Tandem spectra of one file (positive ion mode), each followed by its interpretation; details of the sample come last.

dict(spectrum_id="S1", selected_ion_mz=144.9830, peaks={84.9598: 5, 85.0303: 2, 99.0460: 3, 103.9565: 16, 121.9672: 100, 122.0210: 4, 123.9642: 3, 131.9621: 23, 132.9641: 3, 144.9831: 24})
Reads as chromium adduct ion (CrC2H7NO3+). RT 7.0 min.

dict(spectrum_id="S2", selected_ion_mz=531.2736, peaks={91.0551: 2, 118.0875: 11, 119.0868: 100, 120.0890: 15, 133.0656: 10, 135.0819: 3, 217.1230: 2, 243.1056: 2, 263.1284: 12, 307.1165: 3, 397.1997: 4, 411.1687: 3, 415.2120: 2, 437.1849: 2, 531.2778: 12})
Small ions: 119.0868 C9H11+, 118.0875 C5H12NO2+. RT 7.5 min.

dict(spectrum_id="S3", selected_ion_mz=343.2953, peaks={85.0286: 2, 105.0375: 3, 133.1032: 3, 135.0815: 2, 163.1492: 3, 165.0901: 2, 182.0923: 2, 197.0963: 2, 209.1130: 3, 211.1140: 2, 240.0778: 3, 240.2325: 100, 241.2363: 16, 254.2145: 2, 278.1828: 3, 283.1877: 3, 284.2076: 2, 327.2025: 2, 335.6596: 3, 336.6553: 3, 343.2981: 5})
Ion formula C19H39N2O3+; adduct and structure open. A better scan would help confirm this. RT 6.7 min.
Peak formulas, by exact mass: m/z 240.2325 C15H30NO+ loss of C4H9NO2 | m/z 343.2981 C19H39N2O3+ precursor

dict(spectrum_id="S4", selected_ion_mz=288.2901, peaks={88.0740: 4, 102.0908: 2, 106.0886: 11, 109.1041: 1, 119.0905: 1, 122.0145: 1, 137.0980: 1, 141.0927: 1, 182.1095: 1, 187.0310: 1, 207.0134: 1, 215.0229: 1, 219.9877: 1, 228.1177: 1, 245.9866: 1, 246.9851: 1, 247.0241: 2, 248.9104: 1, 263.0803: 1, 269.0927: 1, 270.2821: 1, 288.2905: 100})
Ion formula probably C17H38NO2+. RT 6.9 min.

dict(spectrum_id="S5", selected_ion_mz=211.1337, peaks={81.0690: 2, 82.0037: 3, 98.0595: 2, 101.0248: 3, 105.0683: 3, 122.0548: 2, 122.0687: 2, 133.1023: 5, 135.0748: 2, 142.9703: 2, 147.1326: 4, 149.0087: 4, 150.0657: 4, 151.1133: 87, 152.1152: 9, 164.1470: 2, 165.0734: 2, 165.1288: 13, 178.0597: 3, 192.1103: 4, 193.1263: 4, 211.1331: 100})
Ion C12H19O3+, likely [M+H]+ of C12H18O3; structure open. A better scan would help confirm this. RT 7.2 min.
Candidates for C12H18O3 [M+H]+, with the chance of each: Jasmonic acid, CCC=CCC1C(=O)CCC1CC(=O)O: 6% | CC(=O)OC1OC=C(C)C2CCC(C)C12: 4% | something else: 90%
Peak formulas, by exact mass: m/z 133.1023 C10H13+ loss of C2H6O3 | m/z 151.1133 C10H15O+ loss of C2H4O2 | m/z 165.1288 C11H17O+ loss of CH2O2 | m/z 211.1331 C12H19O3+ precursor

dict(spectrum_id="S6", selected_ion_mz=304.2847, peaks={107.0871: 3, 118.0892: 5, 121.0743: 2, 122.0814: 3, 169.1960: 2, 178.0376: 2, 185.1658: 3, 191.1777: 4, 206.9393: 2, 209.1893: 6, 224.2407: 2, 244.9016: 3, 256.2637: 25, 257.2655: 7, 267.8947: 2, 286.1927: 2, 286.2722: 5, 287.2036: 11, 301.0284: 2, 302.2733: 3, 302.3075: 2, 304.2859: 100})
Ion formula probably C17H38NO3+. RT 7.3 min.

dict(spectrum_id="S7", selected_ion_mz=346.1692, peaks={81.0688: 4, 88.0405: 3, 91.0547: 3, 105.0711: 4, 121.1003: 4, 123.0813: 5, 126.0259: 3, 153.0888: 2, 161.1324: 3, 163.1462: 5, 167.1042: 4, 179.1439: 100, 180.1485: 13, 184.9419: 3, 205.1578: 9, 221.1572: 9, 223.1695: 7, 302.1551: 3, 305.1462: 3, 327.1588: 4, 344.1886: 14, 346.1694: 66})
Ion formula probably C16H28NO5S+. A better scan would help confirm this. RT 6.4 min.
Peak formulas, by exact mass: m/z 123.0813 C8H11O+ | m/z 179.1439 C12H19O+ loss of C4H9NO4S | m/z 223.1695 C14H23O2+ loss of C2H5NO3S | m/z 346.1694 C16H28NO5S+ precursor

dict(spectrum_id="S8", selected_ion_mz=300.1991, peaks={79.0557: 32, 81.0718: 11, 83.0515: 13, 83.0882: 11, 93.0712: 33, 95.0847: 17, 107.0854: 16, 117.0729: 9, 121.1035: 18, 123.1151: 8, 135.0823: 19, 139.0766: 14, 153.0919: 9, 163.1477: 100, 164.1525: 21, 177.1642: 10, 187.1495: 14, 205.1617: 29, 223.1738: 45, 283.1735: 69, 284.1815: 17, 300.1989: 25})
Ion formula C16H30NO2S+; adduct and structure open. A better scan would help confirm this. RT 6.6 min.

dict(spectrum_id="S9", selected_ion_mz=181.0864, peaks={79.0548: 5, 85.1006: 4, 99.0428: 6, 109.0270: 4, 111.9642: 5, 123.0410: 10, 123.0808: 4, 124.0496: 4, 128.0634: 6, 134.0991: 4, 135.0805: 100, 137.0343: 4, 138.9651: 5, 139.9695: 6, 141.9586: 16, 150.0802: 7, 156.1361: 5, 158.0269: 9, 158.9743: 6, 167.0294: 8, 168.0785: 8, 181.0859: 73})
Ion C10H13O3+, likely [M+H]+ of C10H12O3; structure open. RT 6.3 min.
Peak formulas, by exact mass: m/z 79.0548 C6H7+ loss of C4H6O3 | m/z 123.0808 C8H11O+ loss of C2H2O2 | m/z 135.0805 C9H11O+ loss of CH2O2 | m/z 181.0859 C10H13O3+ precursor

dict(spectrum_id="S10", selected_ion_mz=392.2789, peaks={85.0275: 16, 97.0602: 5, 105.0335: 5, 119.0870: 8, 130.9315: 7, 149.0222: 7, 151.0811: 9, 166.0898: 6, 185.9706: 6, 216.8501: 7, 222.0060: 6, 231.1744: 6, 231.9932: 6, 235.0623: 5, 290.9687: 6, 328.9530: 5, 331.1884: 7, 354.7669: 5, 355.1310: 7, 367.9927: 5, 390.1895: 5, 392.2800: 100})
Ion formula probably C23H38NO4+. RT 7.2 min.

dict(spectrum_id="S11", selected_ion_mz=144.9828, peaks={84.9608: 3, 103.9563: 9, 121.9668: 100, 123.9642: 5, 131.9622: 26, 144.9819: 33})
Reads as chromium adduct ion (CrC2H7NO3+). A better scan would help confirm this. RT 7.5 min.

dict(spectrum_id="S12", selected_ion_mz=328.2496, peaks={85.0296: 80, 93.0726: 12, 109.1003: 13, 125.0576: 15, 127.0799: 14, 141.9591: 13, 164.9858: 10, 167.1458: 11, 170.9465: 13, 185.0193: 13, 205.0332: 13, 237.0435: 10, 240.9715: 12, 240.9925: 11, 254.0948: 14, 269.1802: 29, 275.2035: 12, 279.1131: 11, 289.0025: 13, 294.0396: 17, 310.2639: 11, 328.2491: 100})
Ion formula probably C18H34NO4+. A better scan would help confirm this. Much of the strong signal is not assigned to this ion. RT 6.3 min.

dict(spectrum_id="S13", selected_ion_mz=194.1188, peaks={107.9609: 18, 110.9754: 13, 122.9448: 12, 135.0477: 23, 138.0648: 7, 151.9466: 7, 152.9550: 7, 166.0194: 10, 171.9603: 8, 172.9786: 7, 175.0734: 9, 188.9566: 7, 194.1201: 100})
Likely inorganic or metal-containing ion. A better scan would help confirm this. RT 6.5 min.

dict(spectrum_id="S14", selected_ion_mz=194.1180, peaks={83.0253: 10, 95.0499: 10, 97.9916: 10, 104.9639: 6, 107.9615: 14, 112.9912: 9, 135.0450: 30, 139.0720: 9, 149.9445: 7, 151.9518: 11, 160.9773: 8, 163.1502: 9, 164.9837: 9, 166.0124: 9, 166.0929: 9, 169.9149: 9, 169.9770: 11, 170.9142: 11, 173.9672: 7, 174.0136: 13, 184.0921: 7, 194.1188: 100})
Ion formula probably C11H16NO2+. RT 7.1 min.

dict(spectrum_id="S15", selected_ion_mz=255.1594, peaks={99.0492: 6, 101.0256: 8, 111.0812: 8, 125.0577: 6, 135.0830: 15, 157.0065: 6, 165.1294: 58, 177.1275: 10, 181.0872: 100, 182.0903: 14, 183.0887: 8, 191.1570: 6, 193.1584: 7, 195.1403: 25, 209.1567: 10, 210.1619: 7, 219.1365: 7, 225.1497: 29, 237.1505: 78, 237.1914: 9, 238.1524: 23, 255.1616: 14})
Ion C14H23O4+, likely [M+H]+ of C14H22O4; structure open. RT 6.3 min.
Candidates for C14H22O4 [M+H]+, with the chance of each: Spiciferone D, CCC(C)(C(=O)CCO)C1=CC(=O)C(C)C(C)O1: 30% | Violapyrone G, COc1cc(CCCCC(C)(C)O)oc(=O)c1C: 4% | CCc1c(CCC(C)(C)O)oc(OC)c(C)c1=O (in silico): 3% | something else: 63%
Peak formulas, by exact mass: m/z 111.0812 C7H11O+ loss of C7H12O3 | m/z 165.1294 C11H17O+ loss of C3H6O3 | m/z 177.1275 C12H17O+ loss of C2H6O3 | m/z 181.0872 C10H13O3+ loss of C4H10O | m/z 225.1497 C13H21O3+ loss of CH2O | m/z 237.1505 C14H21O3+ loss of H2O | m/z 255.1616 C14H23O4+ precursor

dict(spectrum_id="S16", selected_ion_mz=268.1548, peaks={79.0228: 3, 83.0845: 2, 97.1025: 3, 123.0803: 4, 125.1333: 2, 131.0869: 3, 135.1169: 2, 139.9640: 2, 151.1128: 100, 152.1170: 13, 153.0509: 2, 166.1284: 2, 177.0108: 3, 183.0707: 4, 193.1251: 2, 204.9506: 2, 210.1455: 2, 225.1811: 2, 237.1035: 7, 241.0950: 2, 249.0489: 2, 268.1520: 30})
Ion formula probably C14H22NO4+. A better scan would help confirm this. RT 6.3 min.
Peak formulas, by exact mass: m/z 123.0803 C8H11O+ loss of C6H11NO3 | m/z 151.1128 C10H15O+ loss of C4H7NO3

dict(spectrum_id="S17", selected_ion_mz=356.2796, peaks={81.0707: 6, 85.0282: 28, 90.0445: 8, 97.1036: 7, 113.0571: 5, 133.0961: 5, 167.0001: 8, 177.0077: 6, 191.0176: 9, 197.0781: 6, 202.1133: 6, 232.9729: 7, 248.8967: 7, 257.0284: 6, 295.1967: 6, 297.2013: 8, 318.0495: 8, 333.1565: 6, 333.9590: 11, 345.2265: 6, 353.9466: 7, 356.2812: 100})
Ion formula probably C20H38NO4+. RT 7.2 min.

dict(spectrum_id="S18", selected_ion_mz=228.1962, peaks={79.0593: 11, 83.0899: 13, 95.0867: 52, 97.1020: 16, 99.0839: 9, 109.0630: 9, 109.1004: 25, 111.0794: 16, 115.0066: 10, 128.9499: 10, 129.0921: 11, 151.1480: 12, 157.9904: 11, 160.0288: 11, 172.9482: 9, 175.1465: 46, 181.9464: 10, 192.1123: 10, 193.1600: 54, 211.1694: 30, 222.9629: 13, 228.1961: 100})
Ion formula C13H26NO2+; adduct and structure open. RT 6.4 min.

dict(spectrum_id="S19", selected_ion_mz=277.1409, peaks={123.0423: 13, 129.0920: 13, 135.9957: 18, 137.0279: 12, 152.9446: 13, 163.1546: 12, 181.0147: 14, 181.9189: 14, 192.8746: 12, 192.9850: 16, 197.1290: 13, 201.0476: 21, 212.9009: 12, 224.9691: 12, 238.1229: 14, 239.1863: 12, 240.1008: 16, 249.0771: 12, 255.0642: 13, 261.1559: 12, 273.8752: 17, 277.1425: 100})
Ion formula probably C14H22NaO4+. This ion alone may not settle the call. Much of the strong signal is not assigned to this ion. RT 6.4 min.

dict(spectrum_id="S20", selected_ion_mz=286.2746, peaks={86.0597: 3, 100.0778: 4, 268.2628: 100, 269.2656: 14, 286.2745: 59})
Ion formula C17H36NO2+; adduct and structure open. A better scan would help confirm this. RT 7.3 min.

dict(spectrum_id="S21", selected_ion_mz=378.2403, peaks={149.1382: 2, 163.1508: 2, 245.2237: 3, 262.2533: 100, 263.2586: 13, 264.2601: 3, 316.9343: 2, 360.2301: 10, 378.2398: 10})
Ion formula C18H37NO5P+; adduct and structure open. A better scan would help confirm this. Much of the strong signal is not assigned to this ion. RT 7.1 min.

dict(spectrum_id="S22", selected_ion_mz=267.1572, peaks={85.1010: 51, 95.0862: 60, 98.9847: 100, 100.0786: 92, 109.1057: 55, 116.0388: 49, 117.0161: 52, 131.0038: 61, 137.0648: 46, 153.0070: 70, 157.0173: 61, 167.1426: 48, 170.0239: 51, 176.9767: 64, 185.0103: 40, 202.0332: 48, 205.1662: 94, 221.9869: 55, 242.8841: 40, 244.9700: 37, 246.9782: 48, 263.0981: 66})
Small ions: 95.0862 C7H11+, 85.1010 C6H13+. RT 7.3 min.

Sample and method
Sample origin: Mus musculus
Instrument: maXis 4G
Study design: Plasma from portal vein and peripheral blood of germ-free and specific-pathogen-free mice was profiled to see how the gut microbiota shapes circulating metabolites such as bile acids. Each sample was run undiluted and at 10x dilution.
Preparation in this study: Plasma extracted with 100% methanol, lyophilized, resuspended in 50:50 methanol:water; undiluted and 10x dilution injected; LC-MS/MS on maXis 4G qTOF.
This injection: setting: germ-free; extract: methanol; dose: undiluted; material: peripheral blood plasma
Title: GF vs SPF murine portal peripheral blood
Accession: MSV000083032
